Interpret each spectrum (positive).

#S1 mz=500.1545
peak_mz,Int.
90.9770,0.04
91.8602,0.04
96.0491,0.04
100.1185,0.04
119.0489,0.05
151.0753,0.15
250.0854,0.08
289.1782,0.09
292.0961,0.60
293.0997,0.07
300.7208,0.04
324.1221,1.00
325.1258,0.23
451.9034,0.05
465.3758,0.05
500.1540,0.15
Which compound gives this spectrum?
Tentative composition C25H26NO10+. Observed at 3.7 min.

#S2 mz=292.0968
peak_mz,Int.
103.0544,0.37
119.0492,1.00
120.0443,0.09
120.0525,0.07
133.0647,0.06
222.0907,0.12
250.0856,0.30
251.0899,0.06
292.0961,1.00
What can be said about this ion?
Tentative composition C18H14NO3+. Estimated probability 0.80. Observed at 3.8 min.
Assigned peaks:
- 103.0544 C8H7+
- 119.0492 C8H7O+
- 120.0443 C7H6NO+
- 133.0647 C9H9O+
- 222.0907 C15H12NO+ loss of C3H2O2
- 250.0856 C16H12NO2+ loss of C2H2O
- 292.0961 precursor

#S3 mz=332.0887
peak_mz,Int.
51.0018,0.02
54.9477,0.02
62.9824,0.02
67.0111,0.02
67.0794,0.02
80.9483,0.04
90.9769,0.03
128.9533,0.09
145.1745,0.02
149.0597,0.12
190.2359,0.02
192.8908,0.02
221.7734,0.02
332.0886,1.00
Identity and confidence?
Ion formula C18H15NNaO4+; adduct and structure open. This ion alone may not settle the call. Observed at 4.0 min.

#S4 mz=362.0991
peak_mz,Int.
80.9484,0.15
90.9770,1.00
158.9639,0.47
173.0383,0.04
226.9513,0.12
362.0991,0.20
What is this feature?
Ion formula C19H17NNaO5+; adduct and structure open. This ion alone may not settle the call. Much of the strong signal is not assigned to this ion. Observed at 4.0 min.

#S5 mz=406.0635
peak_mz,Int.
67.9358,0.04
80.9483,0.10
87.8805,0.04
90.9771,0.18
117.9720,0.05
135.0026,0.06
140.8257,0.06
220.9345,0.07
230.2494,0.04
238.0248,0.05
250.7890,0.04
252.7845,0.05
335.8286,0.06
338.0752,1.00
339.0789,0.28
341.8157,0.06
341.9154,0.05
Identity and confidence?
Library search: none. Formula: undetermined. Observed at 4.6 min.

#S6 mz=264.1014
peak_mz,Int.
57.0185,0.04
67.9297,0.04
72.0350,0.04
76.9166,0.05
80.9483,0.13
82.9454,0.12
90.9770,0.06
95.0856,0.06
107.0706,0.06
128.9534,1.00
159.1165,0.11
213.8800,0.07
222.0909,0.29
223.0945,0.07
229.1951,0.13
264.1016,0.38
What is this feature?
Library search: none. Formula: undetermined. Neutral losses: C2H2O to 222.0909. Small ions: 107.0706 C4H11O3+, 95.0856 C7H11+. Observed at 5.2 min.

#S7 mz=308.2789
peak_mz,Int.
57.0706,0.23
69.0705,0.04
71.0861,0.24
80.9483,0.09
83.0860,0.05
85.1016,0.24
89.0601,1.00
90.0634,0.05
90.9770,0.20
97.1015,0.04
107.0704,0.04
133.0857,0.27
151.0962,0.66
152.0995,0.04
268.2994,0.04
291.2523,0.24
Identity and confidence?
Tentatively 2-[2-(2-decoxyethoxy)ethoxy]ethanol, CCCCCCCCCCOCCOCCOCCO or a related isomer (C16H34O4, [M+NH4]+). Class: Organooxygen compounds. Estimated probability 0.53. Observed at 5.3 min.
Structure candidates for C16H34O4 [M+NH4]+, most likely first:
- 2-[2-(2-decoxyethoxy)ethoxy]ethanol, CCCCCCCCCCOCCOCCOCCO: 53%
- 2-[2-[2-(8-methylnonoxy)ethoxy]ethoxy]ethanol, CC(C)CCCCCCCOCCOCCOCCO: 11%
- something else: 36%
Assigned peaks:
- 57.0706 C4H9+
- 69.0705 C5H9+
- 71.0861 C5H11+
- 83.0860 C6H11+
- 85.1016 C6H13+
- 97.1015 C7H13+
- 107.0704 C4H11O3+
- 151.0962 C6H15O4+
- 291.2523 C16H35O4+ loss of NH3

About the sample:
Sample origin: Homo sapiens
Instrument: Q Exactive
Run details: material: blood plasma
Data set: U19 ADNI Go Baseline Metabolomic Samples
